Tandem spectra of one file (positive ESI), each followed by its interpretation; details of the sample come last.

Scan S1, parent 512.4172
57.0708 (15) C4H9+
71.0863 (18) C5H11+
73.0656 (4) C4H9O+
85.1019 (17) C6H13+
89.0603 (100) C4H9O2+
117.0916 (5) C6H13O2+
133.0862 (60) C6H13O3+
177.1124 (19) C8H17O4+
221.1389 (4) C10H21O5+
257.2473 (6) C16H33O2+
301.2747 (4)
327.2016 (31) C14H31O8+
495.3897 (45) C26H55O8+
512.4161 (28) C26H58NO8+ (precursor)
-> [M+NH4]+ of C26H54O8; a weak lead is Dodecylheptaglycol, CCCCCCCCCCCCOCCOCCOCCOCCOCCOCCOCCO or something close to it. Likely class: Organooxygen compounds. RT 1967 s.
Ranked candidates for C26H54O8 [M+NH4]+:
0.69 Dodecylheptaglycol, CCCCCCCCCCCCOCCOCCOCCOCCOCCOCCOCCO
0.31 none of these

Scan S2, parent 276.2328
70.0659 (1) C4H8N+
72.0816 (2) C4H10N+
98.0607 (19) C5H8NO+
113.0965 (1) C7H13O+
124.0764 (1) C7H10NO+
150.0917 (1) C9H12NO+
152.9477 (2)
160.0480 (2)
165.1152 (19) C10H15NO+•
170.9582 (2)
235.1697 (1)
276.2327 (100) C18H30NO+ (precursor)
-> A weak lead: FA 14:3 amide of pyrrolidine, C18H29NO, [M+H]+. RT 1965 s.

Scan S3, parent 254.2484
57.0707 (7) C4H9+
59.0500 (11) C3H7O+
69.0706 (15) C5H9+
81.0706 (10) C6H9+
82.9456 (16)
83.0863 (16) C6H11+
87.0447 (13)
95.0861 (8) C7H11+
97.0652 (6) C6H9O+
97.1017 (18) C7H13+
103.0757 (10)
114.0919 (8) C6H12NO+
121.1015 (7) C9H13+
135.1171 (10) C10H15+
151.0965 (8)
163.1476 (8)
198.1850 (10) C12H24NO+
219.2105 (15) C16H27+
230.9632 (29)
237.1699 (8)
237.2217 (11) C16H29O+
254.2480 (100) C16H32NO+ (precursor)
-> The ion is C16H32NO+. RT 1983 s.

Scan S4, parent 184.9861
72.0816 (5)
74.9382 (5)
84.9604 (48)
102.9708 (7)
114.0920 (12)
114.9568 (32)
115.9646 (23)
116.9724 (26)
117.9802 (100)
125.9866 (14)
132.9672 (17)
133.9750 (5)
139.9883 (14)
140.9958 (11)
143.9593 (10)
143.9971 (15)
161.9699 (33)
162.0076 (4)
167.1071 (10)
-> Likely inorganic or metal-containing ion. RT 2005 s.

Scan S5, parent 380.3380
57.0707 (14) C4H9+
71.0863 (18) C5H11+
85.1019 (14) C6H13+
89.0604 (85)
107.0708 (7) C4H11O3+
133.0863 (36)
151.0967 (6) C6H15O4+
177.1125 (10)
195.1230 (46) C8H19O5+
363.3109 (100) C20H43O5+
-> Likely 3,6,9,12-Tetraoxatetracosan-1-ol, CCCCCCCCCCCCOCCOCCOCCOCCO or a close isomer (C20H42O5, [M+NH4]+). Likely class: Organooxygen compounds. RT 1986 s.
Ranked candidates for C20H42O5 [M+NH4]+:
0.82 3,6,9,12-Tetraoxatetracosan-1-ol, CCCCCCCCCCCCOCCOCCOCCOCCO
0.06 2-[2-[2-[2-(3-methylundecoxy)ethoxy]ethoxy]ethoxy]ethanol, CCCCCCCCC(C)CCOCCOCCOCCOCCO
0.12 none of these

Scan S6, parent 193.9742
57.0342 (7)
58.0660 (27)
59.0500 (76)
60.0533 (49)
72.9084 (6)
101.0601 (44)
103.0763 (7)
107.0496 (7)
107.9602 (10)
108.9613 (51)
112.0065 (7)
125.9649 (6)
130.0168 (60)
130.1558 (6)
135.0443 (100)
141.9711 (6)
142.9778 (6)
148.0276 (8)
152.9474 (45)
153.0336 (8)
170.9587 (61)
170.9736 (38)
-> Unassigned. RT 1987 s.

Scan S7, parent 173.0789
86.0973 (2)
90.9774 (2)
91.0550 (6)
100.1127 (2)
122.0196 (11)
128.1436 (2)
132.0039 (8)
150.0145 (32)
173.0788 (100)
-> The ion is C6H14NaO4+. Another ion of the same compound would help confirm this. RT 1972 s.

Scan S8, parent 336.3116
57.0707 (16) C4H9+
71.0863 (19) C5H11+
85.1019 (15) C6H13+
89.0604 (100)
107.0708 (6) C4H11O3+
133.0862 (30)
151.0968 (87) C6H15O4+
319.2848 (78) C18H39O4+
-> Likely Triethylene Glycol Monododecyl Ether, CCCCCCCCCCCCOCCOCCOCCO or a close isomer (C18H38O4, [M+NH4]+). Likely class: Organooxygen compounds. RT 1993 s.
Ranked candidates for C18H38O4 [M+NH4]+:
0.71 Triethylene Glycol Monododecyl Ether, CCCCCCCCCCCCOCCOCCOCCO
0.06 2-[2-[2-(10-methylundecoxy)ethoxy]ethoxy]ethanol, CC(C)CCCCCCCCCOCCOCCOCCO
0.05 2-[2-[2-(3-methylundecoxy)ethoxy]ethoxy]ethanol, CCCCCCCCC(C)CCOCCOCCOCCO
0.04 2-[2-[2-(9-methylundecoxy)ethoxy]ethoxy]ethanol, CCC(C)CCCCCCCCOCCOCCOCCO
0.03 2-[2-[2-(5-methylundecoxy)ethoxy]ethoxy]ethanol, CCCCCCC(C)CCCCOCCOCCOCCO
0.11 none of these

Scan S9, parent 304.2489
69.0707 (22) C5H9+
111.1174 (100) C8H15+
199.1696 (30) C12H23O2+
-> [M+NH4]+ of C16H30O4, probably 2,2,4-Trimethyl-1,3-pentadienol diisobutyrate, CC(C)C(=O)OCC(C)(C)C(OC(=O)C(C)C)C(C)C. Likely class: Carboxylic acids and derivatives. RT 1989 s.
Ranked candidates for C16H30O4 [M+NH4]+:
0.87 2,2,4-Trimethyl-1,3-pentadienol diisobutyrate, CC(C)C(=O)OCC(C)(C)C(OC(=O)C(C)C)C(C)C
0.04 (3-butanoyloxy-2,2,4-trimethylpentyl) butanoate, CCCC(=O)OCC(C)(C)C(OC(=O)CCC)C(C)C
0.09 none of these

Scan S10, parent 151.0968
87.0047 (7)
89.0604 (100) C4H9O2+ from *CCOCCO
100.0250 (9)
105.0037 (5)
110.0088 (6)
128.0197 (30)
146.0299 (4)
151.0962 (4) C6H15O4+ (precursor)
-> [M+H]+ of C6H14O4, probably Triethylene glycol, OCCOCCOCCO. RT 1982 s.
Ranked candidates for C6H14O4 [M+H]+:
0.79 Triethylene glycol, OCCOCCOCCO
0.21 none of these

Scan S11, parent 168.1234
84.9604 (69)
85.9638 (15)
89.0604 (100) C4H9O2+
102.9708 (10)
107.0709 (5) C4H11O3+
126.9724 (9)
133.0863 (12) C6H13O3+
140.9516 (5)
151.0968 (57) C6H15O4+
-> [M+NH4]+ of C6H14O4; a weak lead is Triethylene glycol, OCCOCCOCCO or something close to it. Likely class: Organooxygen compounds. RT 2009 s.
Ranked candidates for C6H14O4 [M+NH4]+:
0.49 Triethylene glycol, OCCOCCOCCO
0.51 none of these

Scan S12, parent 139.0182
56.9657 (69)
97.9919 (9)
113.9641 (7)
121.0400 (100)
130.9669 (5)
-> Reads as calcium adduct ion (CaC4H7N2O+). RT 1997 s.

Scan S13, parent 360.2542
57.0707 (4) C4H9+
59.9911 (2)
72.0815 (4) C4H10N+
74.0972 (5) C4H12N+
86.0971 (48) C5H12N+
88.0222 (12)
89.0256 (2)
91.0549 (3) C7H7+
105.0341 (7) C7H5O+
107.0494 (2) C7H7O+
116.0533 (43)
117.0570 (21)
123.0446 (5) C7H7O2+
135.0444 (21) C8H7O2+
149.0599 (2) C9H9O2+
161.0598 (4) C10H9O2+
163.0755 (39) C10H11O2+
175.0757 (4) C11H11O2+
229.9729 (9)
230.9756 (8)
287.1645 (34) C18H23O3+
360.2537 (100) C22H34NO3+ (precursor)
-> Likely formula C22H33NO3 ([M+H]+, ion C22H34NO3+). RT 1993 s.

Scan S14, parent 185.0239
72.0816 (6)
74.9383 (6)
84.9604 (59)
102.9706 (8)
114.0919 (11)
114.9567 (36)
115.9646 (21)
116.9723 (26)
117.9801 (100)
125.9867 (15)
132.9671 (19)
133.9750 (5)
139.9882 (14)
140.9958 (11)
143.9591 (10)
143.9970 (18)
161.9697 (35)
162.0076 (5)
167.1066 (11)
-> Likely inorganic or metal-containing ion. RT 1970 s.

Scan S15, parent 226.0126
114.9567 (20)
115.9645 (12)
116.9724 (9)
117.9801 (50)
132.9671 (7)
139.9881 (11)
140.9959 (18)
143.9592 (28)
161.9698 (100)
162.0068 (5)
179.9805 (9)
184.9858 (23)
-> Likely inorganic or metal-containing ion. RT 2011 s.

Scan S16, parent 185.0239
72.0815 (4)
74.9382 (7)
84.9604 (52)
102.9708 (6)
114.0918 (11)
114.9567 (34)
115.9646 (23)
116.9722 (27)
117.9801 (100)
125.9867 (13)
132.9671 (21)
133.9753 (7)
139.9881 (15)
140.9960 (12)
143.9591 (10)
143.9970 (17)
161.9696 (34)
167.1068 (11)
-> Likely inorganic or metal-containing ion. RT 2010 s.

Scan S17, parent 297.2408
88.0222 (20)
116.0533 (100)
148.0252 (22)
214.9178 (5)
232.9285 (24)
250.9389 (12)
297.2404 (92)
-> The ion is C16H34NaO3+. Another ion of the same compound would help confirm this. Some main peaks are unassigned, so the spectrum may be mixed. RT 1995 s.

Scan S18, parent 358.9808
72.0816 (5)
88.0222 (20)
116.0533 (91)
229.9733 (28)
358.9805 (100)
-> Reads as aluminium adduct ion (AlC15H8O7S+). RT 1991 s.

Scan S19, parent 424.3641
57.0707 (18) C4H9+
71.0863 (20) C5H11+
73.0655 (4) C4H9O+
85.1019 (15) C6H13+
89.0604 (100)
133.0862 (58)
151.0967 (5) C6H15O4+
177.1125 (12)
239.1492 (32) C10H23O6+
257.2482 (6)
407.3373 (93) C22H47O6+
424.3645 (4) C22H50NO6+ (precursor)
-> Likely Laureth-5, CCCCCCCCCCCCOCCOCCOCCOCCOCCO or a close isomer (C22H46O6, [M+NH4]+). Likely class: Organooxygen compounds. RT 1980 s.
Ranked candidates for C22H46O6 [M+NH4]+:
0.75 Laureth-5, CCCCCCCCCCCCOCCOCCOCCOCCOCCO
0.25 none of these

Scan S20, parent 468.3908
57.0708 (16) C4H9+
71.0863 (14) C5H11+
73.0655 (4) C4H9O+
85.1019 (12) C6H13+
89.0604 (100)
133.0862 (56)
177.1125 (17)
257.2481 (7) C16H33O2+
283.1754 (38) C12H27O7+
451.3637 (56) C24H51O7+
468.3907 (14) C24H54NO7+ (precursor)
-> [M+NH4]+ of C24H50O7; a weak lead is Hexaethylene glycol monododecyl ether, CCCCCCCCCCCCOCCOCCOCCOCCOCCOCCO or something close to it. Likely class: Organooxygen compounds. RT 1973 s.
Ranked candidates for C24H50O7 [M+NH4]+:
0.66 Hexaethylene glycol monododecyl ether, CCCCCCCCCCCCOCCOCCOCCOCCOCCOCCO
0.34 none of these

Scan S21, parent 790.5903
87.0448 (13) C4H7O2+
89.0604 (100) C4H9O2+
131.0706 (5) C6H11O3+
133.0862 (63) C6H13O3+
177.1124 (18) C8H17O4+
591.3604 (17) C26H55O14+
790.5900 (13) C39H84NO14+ (precursor)
-> Likely formula C39H80O14 ([M+NH4]+, ion C39H84NO14+). Likely class: Organooxygen compounds. RT 2009 s.
Ranked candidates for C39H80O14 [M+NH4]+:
0.30 CCCCCCCCCCCCCOCCOCCOCCOCCOCCOCCOCCOCCOCCOCCOCCOCCOCCO
0.04 CCCCCCCCCCCC(C)OCCOCCOCCOCCOCCOCCOCCOCCOCCOCCOCCOCCOCCO (in silico)
0.04 CC(C)CCCCCCCCCCOCCOCCOCCOCCOCCOCCOCCOCCOCCOCCOCCOCCOCCO
0.62 none of these

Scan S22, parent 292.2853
57.0707 (16) C4H9+
60.0565 (4)
71.0863 (20) C5H11+
85.1018 (15) C6H13+
89.0604 (55)
107.0708 (100) C4H11O3+
275.2585 (34) C16H35O3+
-> [M+NH4]+ of C16H34O3; a weak lead is 2-(2-dodecoxyethoxy)ethanol, CCCCCCCCCCCCOCCOCCO or something close to it. Likely class: Organooxygen compounds. RT 1996 s.
Ranked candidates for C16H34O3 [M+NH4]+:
0.53 2-(2-dodecoxyethoxy)ethanol, CCCCCCCCCCCCOCCOCCO
0.04 2-[2-(10-methylundecoxy)ethoxy]ethanol, CC(C)CCCCCCCCCOCCOCCO
0.03 2-[2-(9-methylundecoxy)ethoxy]ethanol, CCC(C)CCCCCCCCOCCOCCO
0.40 none of these

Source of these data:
Sample origin: Piper sarmentosum
Instrument: Q Exactive
Study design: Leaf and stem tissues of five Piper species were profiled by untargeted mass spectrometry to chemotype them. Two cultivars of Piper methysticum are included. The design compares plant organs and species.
Material: stem
Dataset: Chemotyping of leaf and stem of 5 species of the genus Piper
